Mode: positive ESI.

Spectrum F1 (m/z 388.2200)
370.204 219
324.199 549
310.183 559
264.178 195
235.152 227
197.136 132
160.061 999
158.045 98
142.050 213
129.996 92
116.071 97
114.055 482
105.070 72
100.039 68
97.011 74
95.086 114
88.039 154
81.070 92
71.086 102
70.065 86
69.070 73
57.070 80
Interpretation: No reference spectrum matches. No confident formula. Low-mass fragments fit 142.050 C6H8NO3+, 116.071 C5H10NO2+, 114.055 C5H8NO2+, 105.070 C8H9+, 100.039 C4H6NO2+, 95.086 C7H11+, 88.039 C3H6NO2+, 81.070 C6H9+, 71.086 C5H11+, 70.065 C4H8N+, 69.070 C5H9+, 57.070 C4H9+. It comes off at 4.1 min.

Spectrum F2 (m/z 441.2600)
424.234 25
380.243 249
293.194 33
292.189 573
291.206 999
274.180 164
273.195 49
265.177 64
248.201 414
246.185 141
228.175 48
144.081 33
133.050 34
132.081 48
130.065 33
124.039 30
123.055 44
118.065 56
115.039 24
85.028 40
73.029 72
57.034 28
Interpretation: Ion formula probably C22H37N2O7+. (p = 0.55). It comes off at 4.0 min.
Peak formulas, by exact mass: 380.243 C21H34NO5+ (CH3NO2 lost); 291.206 C17H27N2O2+; 274.180 C17H24NO2+; 273.195 C17H25N2O+; 265.177 C11H25N2O5+; 248.201 C16H26NO+; 246.185 C16H24NO+; 228.175 C16H22N+; 132.081 C9H10N+; 123.055 C6H7N2O+; 118.065 C8H8N+; 73.029 C3H5O2+

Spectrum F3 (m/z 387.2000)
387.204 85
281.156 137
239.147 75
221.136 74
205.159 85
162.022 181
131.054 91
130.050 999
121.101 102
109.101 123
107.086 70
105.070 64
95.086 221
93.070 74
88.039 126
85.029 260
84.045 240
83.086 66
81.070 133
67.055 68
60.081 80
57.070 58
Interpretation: Ion formula probably C19H31O8+. This spectrum alone may not be enough to confirm it. Much of the strong signal is not assigned to this ion. It comes off at 4.2 min.

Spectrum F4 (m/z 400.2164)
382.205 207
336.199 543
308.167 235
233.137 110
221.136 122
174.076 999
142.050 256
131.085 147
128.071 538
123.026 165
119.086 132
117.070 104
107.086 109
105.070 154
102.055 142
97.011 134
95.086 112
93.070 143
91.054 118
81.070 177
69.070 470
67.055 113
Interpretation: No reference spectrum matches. Tentative formulas, best first: C20H34NO5S+ 0.48. Losses from the precursor: H2O to 382.205. Low-mass fragments fit 142.050 C6H8NO3+, 131.085 C10H11+, 119.086 C9H11+, 117.070 C9H9+, 107.086 C8H11+, 105.070 C8H9+, 102.055 C4H8NO2+, 95.086 C7H11+, 93.070 C7H9+, 91.054 C7H7+, 81.070 C6H9+, 69.070 C5H9+, 67.055 C5H7+. It comes off at 4.2 min.

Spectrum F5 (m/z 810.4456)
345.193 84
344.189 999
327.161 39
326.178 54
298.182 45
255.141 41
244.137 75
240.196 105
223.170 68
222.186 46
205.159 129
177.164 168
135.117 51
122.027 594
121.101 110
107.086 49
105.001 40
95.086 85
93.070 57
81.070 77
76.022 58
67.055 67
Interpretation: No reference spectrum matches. No confident formula. Low-mass fragments fit 135.117 C10H15+, 121.101 C9H13+, 95.086 C7H11+, 93.070 C7H9+, 81.070 C6H9+, 67.055 C5H7+. It comes off at 3.9 min.

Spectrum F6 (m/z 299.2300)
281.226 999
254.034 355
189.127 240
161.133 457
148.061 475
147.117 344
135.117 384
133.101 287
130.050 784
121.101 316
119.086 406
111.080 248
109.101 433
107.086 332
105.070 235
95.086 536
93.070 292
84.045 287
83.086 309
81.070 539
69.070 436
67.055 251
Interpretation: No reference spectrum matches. No confident formula. Low-mass fragments fit 95.086 C7H11+, 93.070 C7H9+, 84.045 C4H6NO+, 83.086 C6H11+, 81.070 C6H9+, 69.070 C5H9+, 67.055 C5H7+. Possible markers: 84.045 (glutamate or glutamine fragment). It comes off at 4.1 min.

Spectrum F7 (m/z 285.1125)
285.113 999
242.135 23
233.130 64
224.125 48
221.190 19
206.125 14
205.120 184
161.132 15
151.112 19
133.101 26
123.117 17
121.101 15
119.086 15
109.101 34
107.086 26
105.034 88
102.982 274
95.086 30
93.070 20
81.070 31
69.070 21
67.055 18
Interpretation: C12H22NaO4S+; most likely C12H22O4S as [M+Na]+. No structure assigned. Another ion of the same compound would help confirm this. (p = 0.88). It comes off at 4.3 min.
Peak formulas, by exact mass: 285.113 precursor; 205.120 C11H18NaO2+ (CH4O2S lost); 151.112 C10H15O+; 133.101 C10H13+; 123.117 C9H15+; 121.101 C9H13+; 119.086 C9H11+; 109.101 C8H13+; 107.086 C8H11+; 105.034 C7H5O+; 102.982 CH4NaO2S+; 95.086 C7H11+; 93.070 C7H9+; 81.070 C6H9+; 69.070 C5H9+; 67.055 C5H7+

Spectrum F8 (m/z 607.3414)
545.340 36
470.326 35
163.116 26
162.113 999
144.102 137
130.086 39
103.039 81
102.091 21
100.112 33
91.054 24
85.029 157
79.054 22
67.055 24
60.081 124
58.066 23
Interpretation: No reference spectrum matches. Tentative formulas, best first: C32H51N2O7S+ 0.13. Low-mass fragments fit 162.113 C7H16NO3+, 103.039 C4H7O3+, 85.029 C4H5O2+, 60.081 C3H10N+. Possible markers: 85.029 (the acylcarnitine marker). It comes off at 4.2 min.

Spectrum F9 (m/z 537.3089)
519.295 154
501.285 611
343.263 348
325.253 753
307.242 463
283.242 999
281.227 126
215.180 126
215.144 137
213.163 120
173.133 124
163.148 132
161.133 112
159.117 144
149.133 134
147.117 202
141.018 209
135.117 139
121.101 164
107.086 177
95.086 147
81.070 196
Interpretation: Ion formula probably C29H45O9+. (p = 0.70). It comes off at 4.1 min.
Peak formulas, by exact mass: 519.295 C29H43O8+ (H2O lost); 501.285 C29H41O7+ (2 H2O lost); 343.263 C23H35O2+; 325.253 C23H33O+; 307.242 C23H31+; 283.242 C21H31+; 281.227 C21H29+; 215.180 C16H23+; 215.144 C15H19O+; 213.163 C16H21+; 173.133 C13H17+; 163.148 C12H19+; 161.133 C12H17+; 159.117 C12H15+; 149.133 C11H17+; 147.117 C11H15+; 141.018 C6H5O4+; 135.117 C10H15+; 121.101 C9H13+; 107.086 C8H11+; 95.086 C7H11+; 81.070 C6H9+

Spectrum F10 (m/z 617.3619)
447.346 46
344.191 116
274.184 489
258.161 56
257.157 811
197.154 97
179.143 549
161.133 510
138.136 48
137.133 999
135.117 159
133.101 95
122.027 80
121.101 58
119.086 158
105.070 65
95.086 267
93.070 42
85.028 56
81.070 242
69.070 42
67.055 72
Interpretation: Ion formula probably C34H53N2O6S+. (p = 0.53). It comes off at 4.0 min.
Peak formulas, by exact mass: 447.346 C28H47O4+; 344.191 C17H30NO4S+; 274.184 C14H28NO2S+; 257.157 C14H25O2S+; 197.154 C12H21O2+; 179.143 C12H19O+; 161.133 C12H17+; 137.133 C10H17+; 135.117 C10H15+; 133.101 C10H13+; 122.027 C3H8NO2S+; 121.101 C9H13+; 119.086 C9H11+; 105.070 C8H9+; 95.086 C7H11+; 93.070 C7H9+; 85.028 C4H5O2+; 81.070 C6H9+; 69.070 C5H9+; 67.055 C5H7+

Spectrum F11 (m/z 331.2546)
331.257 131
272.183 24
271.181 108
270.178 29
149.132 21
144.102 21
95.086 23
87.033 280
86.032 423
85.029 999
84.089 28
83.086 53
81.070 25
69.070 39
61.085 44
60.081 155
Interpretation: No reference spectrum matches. No confident formula. Low-mass fragments fit 85.029 C4H5O2+, 83.086 C6H11+, 60.081 C3H10N+. Possible markers: 85.029 (the acylcarnitine marker). It comes off at 4.1 min.

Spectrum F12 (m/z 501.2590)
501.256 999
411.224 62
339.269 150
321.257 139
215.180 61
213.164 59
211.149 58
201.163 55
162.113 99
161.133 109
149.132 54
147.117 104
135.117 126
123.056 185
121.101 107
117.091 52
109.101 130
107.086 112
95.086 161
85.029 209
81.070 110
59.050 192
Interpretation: Ion formula probably C25H38N2NaO7+. Another ion of the same compound would help confirm this. (p = 0.71). It comes off at 4.2 min.
Peak formulas, by exact mass: 501.256 precursor; 411.224 C22H32N2NaO4+ (C3H6O3 lost); 339.269 C24H35O+; 215.180 C16H23+; 213.164 C16H21+; 211.149 C16H19+; 201.163 C15H21+; 162.113 C7H16NO3+; 161.133 C12H17+; 149.132 C11H17+; 147.117 C11H15+; 135.117 C10H15+; 123.056 C6H7N2O+; 121.101 C9H13+; 117.091 C6H13O2+; 109.101 C8H13+; 107.086 C8H11+; 95.086 C7H11+; 85.029 C4H5O2+; 81.070 C6H9+; 59.050 C3H7O+

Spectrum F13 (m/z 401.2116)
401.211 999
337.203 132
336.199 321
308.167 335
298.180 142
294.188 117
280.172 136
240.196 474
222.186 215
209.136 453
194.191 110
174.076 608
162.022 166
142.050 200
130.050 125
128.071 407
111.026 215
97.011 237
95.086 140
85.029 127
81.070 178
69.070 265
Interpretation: Ion formula probably C19H33N2O5S+. A better scan would help confirm this. (p = 0.85). It comes off at 4.1 min.
Peak formulas, by exact mass: 401.211 precursor; 308.167 C17H26NO2S+ (C2H7NO3 lost); 298.180 C19H24NO2+; 294.188 C17H28NOS+; 280.172 C16H26NOS+; 240.196 C14H26NO2+; 222.186 C14H24NO+; 209.136 C13H21S+; 194.191 C13H24N+; 174.076 C7H12NO4+; 162.022 C5H8NO3S+; 142.050 C6H8NO3+; 130.050 C5H8NO3+; 128.071 C6H10NO2+; 111.026 C6H7S+; 97.011 C5H5S+; 95.086 C7H11+; 85.029 C4H5O2+; 81.070 C6H9+; 69.070 C5H9+

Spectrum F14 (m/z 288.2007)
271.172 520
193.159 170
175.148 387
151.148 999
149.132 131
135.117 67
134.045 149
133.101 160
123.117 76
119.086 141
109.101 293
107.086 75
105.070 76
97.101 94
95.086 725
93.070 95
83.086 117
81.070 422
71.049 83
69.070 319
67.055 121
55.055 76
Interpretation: Ion formula probably C15H30NO2S+. (p = 0.79). It comes off at 4.2 min.
Peak formulas, by exact mass: 271.172 C15H27O2S+ (NH3 lost); 193.159 C13H21O+ (C2H9NOS lost); 175.148 C13H19+; 151.148 C11H19+; 149.132 C11H17+; 135.117 C10H15+; 133.101 C10H13+; 123.117 C9H15+; 119.086 C9H11+; 109.101 C8H13+; 107.086 C8H11+; 105.070 C8H9+; 97.101 C7H13+; 95.086 C7H11+; 93.070 C7H9+; 83.086 C6H11+; 81.070 C6H9+; 71.049 C4H7O+; 69.070 C5H9+; 67.055 C5H7+; 55.055 C4H7+

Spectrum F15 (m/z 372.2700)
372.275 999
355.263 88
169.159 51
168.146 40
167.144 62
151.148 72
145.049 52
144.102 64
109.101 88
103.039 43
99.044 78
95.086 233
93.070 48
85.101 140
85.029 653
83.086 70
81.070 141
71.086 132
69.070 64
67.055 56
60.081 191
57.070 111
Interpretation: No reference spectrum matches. No confident formula. Low-mass fragments fit 169.159 C11H21O+, 167.144 C11H19O+, 151.148 C11H19+, 109.101 C8H13+, 103.039 C4H7O3+, 95.086 C7H11+, 93.070 C7H9+, 85.101 C6H13+, 85.029 C4H5O2+, 83.086 C6H11+, 81.070 C6H9+, 71.086 C5H11+, 69.070 C5H9+, 67.055 C5H7+, 60.081 C3H10N+, 57.070 C4H9+. Possible markers: 85.029 (the acylcarnitine marker). It comes off at 4.1 min.

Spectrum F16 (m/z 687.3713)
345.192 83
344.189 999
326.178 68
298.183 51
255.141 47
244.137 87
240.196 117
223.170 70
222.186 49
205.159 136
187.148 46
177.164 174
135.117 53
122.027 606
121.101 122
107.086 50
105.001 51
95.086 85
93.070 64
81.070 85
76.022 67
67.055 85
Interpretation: The ion at 344.189 would be the monomer if this is a proton-bound dimer. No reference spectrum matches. No confident formula. Low-mass fragments fit 135.117 C10H15+, 121.101 C9H13+, 107.086 C8H11+, 95.086 C7H11+, 93.070 C7H9+, 81.070 C6H9+, 67.055 C5H7+. It comes off at 4.0 min.

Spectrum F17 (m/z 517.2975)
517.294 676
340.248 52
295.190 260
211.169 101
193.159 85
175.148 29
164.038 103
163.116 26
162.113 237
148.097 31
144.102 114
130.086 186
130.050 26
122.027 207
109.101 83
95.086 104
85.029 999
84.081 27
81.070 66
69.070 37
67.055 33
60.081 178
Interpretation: Ion formula probably C25H45N2O7S+. (p = 0.69). It comes off at 4.1 min.
Peak formulas, by exact mass: 517.294 precursor; 340.248 C19H34NO4+; 295.190 C17H27O4+; 211.169 C13H23O2+; 193.159 C13H21O+; 164.038 C5H10NO3S+; 162.113 C7H16NO3+; 144.102 C7H14NO2+; 130.086 C6H12NO2+; 122.027 C3H8NO2S+; 109.101 C8H13+; 95.086 C7H11+; 85.029 C4H5O2+; 81.070 C6H9+; 60.081 C3H10N+

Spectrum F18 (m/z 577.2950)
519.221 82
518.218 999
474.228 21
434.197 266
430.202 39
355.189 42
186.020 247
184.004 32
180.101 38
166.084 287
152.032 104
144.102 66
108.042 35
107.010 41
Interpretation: Ion formula probably C28H46N2NaO7S+. (p = 0.57). It comes off at 4.3 min.
Peak formulas, by exact mass: 518.218 C25H37NNaO7S+ (C3H9N lost); 434.197 C21H33NNaO5S+; 166.084 C7H13NNaO2+; 152.032 C5H7NNaO3+; 144.102 C7H14NO2+; 107.010 C4H4NaO2+

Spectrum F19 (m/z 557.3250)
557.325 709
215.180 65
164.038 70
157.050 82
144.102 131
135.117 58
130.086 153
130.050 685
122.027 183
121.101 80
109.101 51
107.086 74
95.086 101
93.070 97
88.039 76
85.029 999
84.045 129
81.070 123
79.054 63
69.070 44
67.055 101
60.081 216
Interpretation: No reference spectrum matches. Tentative formulas, best first: C28H49N2O7S+ 0.11. Low-mass fragments fit 135.117 C10H15+, 130.050 C5H8NO3+, 121.101 C9H13+, 109.101 C8H13+, 107.086 C8H11+, 95.086 C7H11+, 93.070 C7H9+, 88.039 C3H6NO2+, 85.029 C4H5O2+, 84.045 C4H6NO+, 81.070 C6H9+, 79.054 C6H7+, 67.055 C5H7+, 60.081 C3H10N+. Possible markers: 85.029 (the acylcarnitine marker). It comes off at 4.3 min.

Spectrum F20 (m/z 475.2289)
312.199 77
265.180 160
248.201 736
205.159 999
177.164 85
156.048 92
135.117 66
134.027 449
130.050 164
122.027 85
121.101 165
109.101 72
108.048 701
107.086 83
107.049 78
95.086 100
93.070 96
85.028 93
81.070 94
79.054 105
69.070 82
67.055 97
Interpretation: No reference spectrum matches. No confident formula. Low-mass fragments fit 135.117 C10H15+, 130.050 C5H8NO3+, 121.101 C9H13+, 109.101 C8H13+, 107.086 C8H11+, 95.086 C7H11+, 93.070 C7H9+, 85.028 C4H5O2+, 81.070 C6H9+, 79.054 C6H7+, 69.070 C5H9+, 67.055 C5H7+. It comes off at 4.0 min.

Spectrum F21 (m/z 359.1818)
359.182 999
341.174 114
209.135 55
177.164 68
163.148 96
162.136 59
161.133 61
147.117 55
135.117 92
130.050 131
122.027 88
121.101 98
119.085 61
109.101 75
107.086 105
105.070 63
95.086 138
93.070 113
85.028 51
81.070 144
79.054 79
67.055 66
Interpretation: C19H28NaO5+; most likely C19H28O5 as [M+Na]+. No structure assigned. A better scan would help confirm this. (p = 0.86). It comes off at 4.3 min.
Peak formulas, by exact mass: 359.182 precursor; 341.174 C19H26NaO4+ (H2O lost); 177.164 C13H21+; 163.148 C12H19+; 161.133 C12H17+; 147.117 C11H15+; 135.117 C10H15+; 121.101 C9H13+; 119.085 C9H11+; 109.101 C8H13+; 107.086 C8H11+; 105.070 C8H9+; 95.086 C7H11+; 93.070 C7H9+; 85.028 C4H5O2+; 81.070 C6H9+; 79.054 C6H7+; 67.055 C5H7+

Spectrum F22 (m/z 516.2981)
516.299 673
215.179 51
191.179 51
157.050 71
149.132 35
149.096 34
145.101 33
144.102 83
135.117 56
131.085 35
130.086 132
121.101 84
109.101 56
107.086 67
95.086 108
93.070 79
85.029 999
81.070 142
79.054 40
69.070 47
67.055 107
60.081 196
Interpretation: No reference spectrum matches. Tentative formulas, best first: C26H46NO7S+ 0.62; C29H42NO7+ 0.10. Top candidate: [M+H]+ of C26H45NO7S. Assuming C26H46NO7S+: assigned ions: 215.179 C16H23+, 191.179 C14H23+, 157.050 C7H9O4+, 144.102 C7H14NO2+, 135.117 C10H15+, 130.086 C6H12NO2+, 121.101 C9H13+, 109.101 C8H13+, 107.086 C8H11+, 95.086 C7H11+, 93.070 C7H9+, 85.029 C4H5O2+, 81.070 C6H9+, 69.070 C5H9+, 67.055 C5H7+, 60.081 C3H10N+. It comes off at 4.4 min.

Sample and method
Organism or sample type: Homo sapiens
Instrument: Q Exactive
Method: C18 positive ESI, Q Exactive
Extract: methanol
Clinical group: healthy
Material: urine
Project: Amerindians UrbanizationGradient
